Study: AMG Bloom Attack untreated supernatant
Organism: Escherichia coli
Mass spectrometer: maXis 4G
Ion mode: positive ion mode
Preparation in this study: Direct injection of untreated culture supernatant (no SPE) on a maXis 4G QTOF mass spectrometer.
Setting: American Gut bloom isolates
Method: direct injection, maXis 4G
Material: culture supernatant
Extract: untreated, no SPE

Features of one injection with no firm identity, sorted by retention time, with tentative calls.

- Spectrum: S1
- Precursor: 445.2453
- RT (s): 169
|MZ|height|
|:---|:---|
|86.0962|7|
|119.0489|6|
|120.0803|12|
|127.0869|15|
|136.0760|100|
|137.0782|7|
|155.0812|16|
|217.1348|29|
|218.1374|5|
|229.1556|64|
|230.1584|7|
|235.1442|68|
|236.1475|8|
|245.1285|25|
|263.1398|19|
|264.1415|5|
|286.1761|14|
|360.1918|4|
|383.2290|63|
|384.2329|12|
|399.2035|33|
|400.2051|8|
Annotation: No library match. Ranked ion formulas (unconfirmed): C23H33N4O5+ (87% of fragment height). Losses from the precursor: C2H6O to 399.2035. Small ions: 120.0803 C8H10N+, 86.0962 C5H12N+.

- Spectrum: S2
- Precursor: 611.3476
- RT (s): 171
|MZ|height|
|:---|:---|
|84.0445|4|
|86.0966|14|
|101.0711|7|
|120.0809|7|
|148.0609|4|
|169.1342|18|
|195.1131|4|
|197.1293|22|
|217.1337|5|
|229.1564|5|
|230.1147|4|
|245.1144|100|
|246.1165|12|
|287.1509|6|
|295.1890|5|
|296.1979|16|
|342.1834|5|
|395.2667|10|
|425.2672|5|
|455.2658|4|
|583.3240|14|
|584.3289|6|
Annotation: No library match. No formula scored well. Small ions: 169.1342 C9H17N2O+, 120.0809 C8H10N+, 101.0711 C4H9N2O+, 86.0966 C5H12N+.

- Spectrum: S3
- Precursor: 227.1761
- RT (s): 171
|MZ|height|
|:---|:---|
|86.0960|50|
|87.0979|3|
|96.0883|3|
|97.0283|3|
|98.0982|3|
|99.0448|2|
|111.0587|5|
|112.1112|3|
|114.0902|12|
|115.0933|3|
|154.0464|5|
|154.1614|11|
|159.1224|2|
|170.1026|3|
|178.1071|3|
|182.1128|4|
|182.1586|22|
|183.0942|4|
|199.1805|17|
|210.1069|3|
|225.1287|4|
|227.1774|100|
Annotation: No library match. No formula scored well. Losses from the precursor: CO to 199.1805. Small ions: 112.1112 C7H14N+, 86.0960 C5H12N+. Possible markers: 86.0960 (leucine or isoleucine immonium).

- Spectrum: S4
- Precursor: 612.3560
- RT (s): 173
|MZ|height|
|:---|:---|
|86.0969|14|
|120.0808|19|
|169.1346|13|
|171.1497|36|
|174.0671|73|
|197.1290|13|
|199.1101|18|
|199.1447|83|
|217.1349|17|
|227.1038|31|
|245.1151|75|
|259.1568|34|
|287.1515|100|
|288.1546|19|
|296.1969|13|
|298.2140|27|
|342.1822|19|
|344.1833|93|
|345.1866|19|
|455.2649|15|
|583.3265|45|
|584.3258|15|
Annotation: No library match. No formula scored well. Losses from the precursor: C2H4 to 584.3258. Small ions: 171.1497 C9H19N2O+, 169.1346 C9H17N2O+, 120.0808 C8H10N+, 86.0969 C5H12N+. Possible markers: 120.0808 (phenylalanine immonium).

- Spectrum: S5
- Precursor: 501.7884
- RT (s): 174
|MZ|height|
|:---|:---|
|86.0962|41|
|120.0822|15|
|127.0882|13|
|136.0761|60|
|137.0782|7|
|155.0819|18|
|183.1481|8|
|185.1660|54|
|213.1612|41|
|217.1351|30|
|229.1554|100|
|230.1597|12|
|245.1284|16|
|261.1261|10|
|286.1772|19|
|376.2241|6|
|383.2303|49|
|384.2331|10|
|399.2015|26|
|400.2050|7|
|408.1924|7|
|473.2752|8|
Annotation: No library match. No formula scored well. Small ions: 136.0761 C8H10NO+, 86.0962 C5H12N+. Possible markers: 136.0761 (tyrosine immonium), 86.0962 (leucine or isoleucine immonium).

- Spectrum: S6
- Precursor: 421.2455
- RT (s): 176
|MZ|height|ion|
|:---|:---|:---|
|151.1231|62|C9H15N2+|
|152.1262|4||
|179.1182|13|C10H15N2O+|
|207.1138|100|C11H15N2O2+|
|208.1170|10||
|215.1401|71|C10H19N2O3+|
|216.1434|6||
Annotation: Ion C21H33N4O5+, likely [M+H]+ of C21H32N4O5; structure open. Class: Carboxylic acids and derivatives.

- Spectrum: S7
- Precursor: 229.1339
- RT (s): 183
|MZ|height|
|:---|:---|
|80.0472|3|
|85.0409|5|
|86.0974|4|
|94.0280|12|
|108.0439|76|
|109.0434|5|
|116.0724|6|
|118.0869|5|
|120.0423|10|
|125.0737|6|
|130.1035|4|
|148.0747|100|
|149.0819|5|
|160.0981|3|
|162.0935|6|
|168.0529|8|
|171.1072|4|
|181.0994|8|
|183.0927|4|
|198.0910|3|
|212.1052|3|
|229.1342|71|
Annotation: Tentative composition C14H17N2O+. This scan alone may not settle the call.

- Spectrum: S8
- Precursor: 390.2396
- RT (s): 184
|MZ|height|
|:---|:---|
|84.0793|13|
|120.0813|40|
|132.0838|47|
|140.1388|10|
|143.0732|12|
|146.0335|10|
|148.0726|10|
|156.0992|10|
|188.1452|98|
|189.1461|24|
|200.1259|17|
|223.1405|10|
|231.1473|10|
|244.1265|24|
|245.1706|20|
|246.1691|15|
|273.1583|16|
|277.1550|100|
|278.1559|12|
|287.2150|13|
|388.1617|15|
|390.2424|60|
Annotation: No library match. No formula scored well. Small ions: 120.0813 C8H10N+. Possible markers: 120.0813 (phenylalanine immonium).

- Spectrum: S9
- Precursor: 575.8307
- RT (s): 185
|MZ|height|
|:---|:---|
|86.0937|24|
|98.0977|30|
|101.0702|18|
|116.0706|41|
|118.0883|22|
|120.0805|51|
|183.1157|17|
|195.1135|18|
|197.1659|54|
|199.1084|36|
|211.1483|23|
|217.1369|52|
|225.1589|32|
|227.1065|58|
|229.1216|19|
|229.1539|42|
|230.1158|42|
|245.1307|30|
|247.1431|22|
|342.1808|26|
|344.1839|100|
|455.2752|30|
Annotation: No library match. No formula scored well. Small ions: 120.0805 C8H10N+, 116.0706 C5H10NO2+, 101.0702 C4H9N2O+. Possible markers: 120.0805 (phenylalanine immonium).

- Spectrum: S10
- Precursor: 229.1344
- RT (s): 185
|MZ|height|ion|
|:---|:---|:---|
|86.0979|5||
|95.0613|5|C5H7N2+ (C9H10O lost)|
|108.0433|62||
|109.0499|16||
|113.1100|8||
|118.0809|5||
|123.0964|6||
|128.0642|6||
|141.1023|13|C7H13N2O+ (C7H4 lost)|
|148.0533|7||
|148.0755|100|C9H10NO+ (C5H7N lost)|
|149.0833|11|C9H11NO+•|
|161.0729|6||
|181.0973|14||
|184.0774|5||
|184.1162|5||
|207.0529|7||
|210.0907|5||
|211.1107|12||
|213.0711|5||
|222.8984|7||
|229.1344|99|precursor|
Annotation: Ion C14H17N2O+, likely [M+H]+ of C14H16N2O; structure open. This scan alone may not settle the call.
Possible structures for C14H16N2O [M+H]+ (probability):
  10% Metyrapol, CC(C)(c1cccnc1)C(O)c1cccnc1
  90% not listed

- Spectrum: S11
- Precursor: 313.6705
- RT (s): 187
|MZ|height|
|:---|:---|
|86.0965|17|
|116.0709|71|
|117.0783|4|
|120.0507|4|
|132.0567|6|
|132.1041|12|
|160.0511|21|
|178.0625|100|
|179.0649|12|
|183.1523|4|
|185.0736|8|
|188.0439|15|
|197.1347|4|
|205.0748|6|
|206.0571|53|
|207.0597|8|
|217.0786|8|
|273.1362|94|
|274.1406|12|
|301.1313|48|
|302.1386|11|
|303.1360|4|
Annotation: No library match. No formula scored well. Small ions: 86.0965 C5H12N+. Possible markers: 86.0965 (leucine or isoleucine immonium).

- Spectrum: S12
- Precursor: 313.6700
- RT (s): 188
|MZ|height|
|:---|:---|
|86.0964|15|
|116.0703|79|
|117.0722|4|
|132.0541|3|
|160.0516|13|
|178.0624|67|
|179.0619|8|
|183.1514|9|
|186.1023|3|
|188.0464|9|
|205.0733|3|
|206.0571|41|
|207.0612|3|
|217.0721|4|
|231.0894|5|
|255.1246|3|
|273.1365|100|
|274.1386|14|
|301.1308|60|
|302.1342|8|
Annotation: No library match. No formula scored well. Small ions: 86.0964 C5H12N+. Possible markers: 86.0964 (leucine or isoleucine immonium).

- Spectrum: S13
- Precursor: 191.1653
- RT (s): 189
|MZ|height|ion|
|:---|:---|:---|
|77.0600|6|C3H9O2+ (C7H14O lost)|
|87.1004|5||
|97.1023|18||
|100.0797|7||
|115.0879|8||
|115.1115|100|C7H15O+ (C3H8O2 lost)|
|122.0976|7||
|133.0164|9||
|135.0470|6||
|142.0195|10||
|144.0881|15||
|146.0588|7||
|148.0596|6||
|173.1576|16||
Annotation: Ion C10H23O3+, likely [M+H]+ of C10H22O3; structure open.
Possible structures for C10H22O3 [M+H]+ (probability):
  10% 1-(1-butoxypropan-2-yloxy)propan-2-ol, CCCCOCC(C)OCC(C)O
  4% CCC(O)C(O)CC(CC)C(C)O (in silico)
  3% decane-2,3,4-triol, CCCCCCC(O)C(O)C(C)O (in silico)
  83% not listed

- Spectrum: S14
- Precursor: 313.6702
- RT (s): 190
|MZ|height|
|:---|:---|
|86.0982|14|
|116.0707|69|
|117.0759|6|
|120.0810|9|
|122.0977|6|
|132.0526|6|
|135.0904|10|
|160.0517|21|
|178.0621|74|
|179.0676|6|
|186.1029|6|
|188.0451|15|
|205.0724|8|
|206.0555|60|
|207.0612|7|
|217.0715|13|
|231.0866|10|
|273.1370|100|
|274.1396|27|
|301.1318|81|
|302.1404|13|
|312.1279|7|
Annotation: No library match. No formula scored well.

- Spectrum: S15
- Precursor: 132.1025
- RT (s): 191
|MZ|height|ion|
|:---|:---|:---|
|86.0968|100|C5H12N+ (CH2O2 lost)|
|87.1000|11||
|113.9618|2||
|132.1021|30|precursor|
Annotation: Tentatively Leucine, CC(C)CC(N)C(=O)O or a related isomer (C6H13NO2, [M+H]+). Class: Carboxylic acids and derivatives.
Possible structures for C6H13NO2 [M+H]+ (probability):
  61% Leucine, CC(C)CC(N)C(=O)O
  7% Isoleucine, CCC(C)C(N)C(=O)O
  32% not listed
